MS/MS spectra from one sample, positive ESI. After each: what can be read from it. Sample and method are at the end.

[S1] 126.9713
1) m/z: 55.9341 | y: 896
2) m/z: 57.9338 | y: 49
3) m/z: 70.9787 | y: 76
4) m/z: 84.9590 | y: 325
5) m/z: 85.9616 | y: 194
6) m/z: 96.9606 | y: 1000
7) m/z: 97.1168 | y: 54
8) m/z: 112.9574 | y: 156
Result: Likely inorganic or metal-containing ion. Observed at 19.9 min.

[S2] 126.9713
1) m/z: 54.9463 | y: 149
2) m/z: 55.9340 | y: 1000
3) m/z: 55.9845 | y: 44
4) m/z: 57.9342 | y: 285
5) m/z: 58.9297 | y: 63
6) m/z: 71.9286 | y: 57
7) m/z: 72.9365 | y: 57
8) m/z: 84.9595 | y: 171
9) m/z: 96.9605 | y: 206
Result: Likely inorganic or metal-containing ion. Observed at 19.9 min.

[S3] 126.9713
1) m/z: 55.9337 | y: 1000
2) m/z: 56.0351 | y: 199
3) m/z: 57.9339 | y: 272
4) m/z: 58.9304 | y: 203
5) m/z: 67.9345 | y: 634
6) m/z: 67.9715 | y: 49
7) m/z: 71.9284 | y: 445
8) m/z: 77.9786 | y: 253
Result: Likely inorganic or metal-containing ion. A better scan would help confirm this. Observed at 19.9 min.

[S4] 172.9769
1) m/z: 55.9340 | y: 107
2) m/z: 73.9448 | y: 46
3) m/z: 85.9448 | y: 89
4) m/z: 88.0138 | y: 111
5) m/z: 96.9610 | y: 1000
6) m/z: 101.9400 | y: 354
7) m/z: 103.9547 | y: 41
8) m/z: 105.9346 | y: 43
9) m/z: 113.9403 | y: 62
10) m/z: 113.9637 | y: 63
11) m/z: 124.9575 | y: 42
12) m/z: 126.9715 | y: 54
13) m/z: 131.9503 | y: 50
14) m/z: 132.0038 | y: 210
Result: Likely inorganic or metal-containing ion. Observed at 19.9 min.

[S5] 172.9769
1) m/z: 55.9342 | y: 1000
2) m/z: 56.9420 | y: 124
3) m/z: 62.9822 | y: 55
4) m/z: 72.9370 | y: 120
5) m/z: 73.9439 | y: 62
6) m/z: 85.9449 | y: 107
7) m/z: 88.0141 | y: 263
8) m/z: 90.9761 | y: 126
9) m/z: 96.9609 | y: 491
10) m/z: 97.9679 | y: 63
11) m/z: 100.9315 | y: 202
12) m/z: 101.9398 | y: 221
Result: Likely inorganic or metal-containing ion. Observed at 19.9 min.

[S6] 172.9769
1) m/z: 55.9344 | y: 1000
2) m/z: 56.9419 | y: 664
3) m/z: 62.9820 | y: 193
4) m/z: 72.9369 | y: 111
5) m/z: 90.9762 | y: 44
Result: Likely inorganic or metal-containing ion. Observed at 19.9 min.

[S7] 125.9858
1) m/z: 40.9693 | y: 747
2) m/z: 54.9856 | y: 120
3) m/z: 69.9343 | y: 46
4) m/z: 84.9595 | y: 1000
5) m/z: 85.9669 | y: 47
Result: Likely inorganic or metal-containing ion. Observed at 19.9 min.

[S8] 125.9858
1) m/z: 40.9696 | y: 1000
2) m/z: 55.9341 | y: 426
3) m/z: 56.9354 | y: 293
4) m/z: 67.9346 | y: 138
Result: Likely inorganic or metal-containing ion. Observed at 19.9 min.

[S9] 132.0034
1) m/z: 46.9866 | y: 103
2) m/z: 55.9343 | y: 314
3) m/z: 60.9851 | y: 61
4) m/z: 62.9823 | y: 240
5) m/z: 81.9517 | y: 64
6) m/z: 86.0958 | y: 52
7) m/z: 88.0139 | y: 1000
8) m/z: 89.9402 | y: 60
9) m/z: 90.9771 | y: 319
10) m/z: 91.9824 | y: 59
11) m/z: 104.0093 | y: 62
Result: Likely inorganic or metal-containing ion. A better scan would help confirm this. Observed at 19.9 min.

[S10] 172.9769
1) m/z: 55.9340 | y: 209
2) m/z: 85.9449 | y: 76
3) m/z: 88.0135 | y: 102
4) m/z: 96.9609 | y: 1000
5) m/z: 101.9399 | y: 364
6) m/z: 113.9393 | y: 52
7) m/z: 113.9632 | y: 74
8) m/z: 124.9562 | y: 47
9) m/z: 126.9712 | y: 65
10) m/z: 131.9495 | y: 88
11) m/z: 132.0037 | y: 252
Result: Likely inorganic or metal-containing ion. Observed at 19.9 min.

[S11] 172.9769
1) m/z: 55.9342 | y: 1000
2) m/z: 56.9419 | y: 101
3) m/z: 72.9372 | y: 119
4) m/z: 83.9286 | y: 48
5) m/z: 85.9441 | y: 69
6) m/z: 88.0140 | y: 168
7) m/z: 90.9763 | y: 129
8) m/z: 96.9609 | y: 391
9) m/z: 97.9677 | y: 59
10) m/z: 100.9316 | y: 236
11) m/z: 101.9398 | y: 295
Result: Likely inorganic or metal-containing ion. Observed at 19.9 min.

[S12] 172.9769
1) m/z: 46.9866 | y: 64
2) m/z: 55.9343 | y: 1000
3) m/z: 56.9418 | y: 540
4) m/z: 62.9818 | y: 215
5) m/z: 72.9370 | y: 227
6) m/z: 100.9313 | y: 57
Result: Likely inorganic or metal-containing ion. Observed at 19.9 min.

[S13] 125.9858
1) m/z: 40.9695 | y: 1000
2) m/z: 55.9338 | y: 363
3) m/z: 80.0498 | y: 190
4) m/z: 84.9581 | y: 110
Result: Likely inorganic or metal-containing ion. Observed at 19.9 min.

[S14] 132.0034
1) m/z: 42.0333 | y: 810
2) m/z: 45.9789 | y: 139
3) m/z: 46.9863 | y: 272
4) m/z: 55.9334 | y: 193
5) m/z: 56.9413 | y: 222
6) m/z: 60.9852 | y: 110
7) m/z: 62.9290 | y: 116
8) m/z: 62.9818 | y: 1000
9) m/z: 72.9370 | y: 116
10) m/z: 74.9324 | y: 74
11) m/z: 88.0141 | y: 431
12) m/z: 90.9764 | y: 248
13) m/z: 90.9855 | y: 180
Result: Likely inorganic or metal-containing ion. Observed at 19.9 min.

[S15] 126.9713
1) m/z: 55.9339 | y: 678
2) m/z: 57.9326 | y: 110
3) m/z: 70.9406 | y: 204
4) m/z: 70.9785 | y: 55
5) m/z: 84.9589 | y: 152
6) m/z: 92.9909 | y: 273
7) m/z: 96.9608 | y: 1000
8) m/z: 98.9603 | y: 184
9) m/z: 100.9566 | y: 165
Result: Likely inorganic or metal-containing ion. Observed at 19.9 min.

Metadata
Organism: Aspergillus section Flavi
Instrument: Agilent Quadrupole Time-of-Flight LC/MS
Study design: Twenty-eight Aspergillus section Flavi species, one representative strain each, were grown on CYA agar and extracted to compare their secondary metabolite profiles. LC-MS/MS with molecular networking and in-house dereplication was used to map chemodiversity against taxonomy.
This injection: extract: isopropanol:ethyl acetate (1:3) with 1% formic acid; material: agar culture plugs; medium: Czapek yeast agar (CYA); time: 7 days
Data set: Chemodiversity in Aspergillus section Flavi
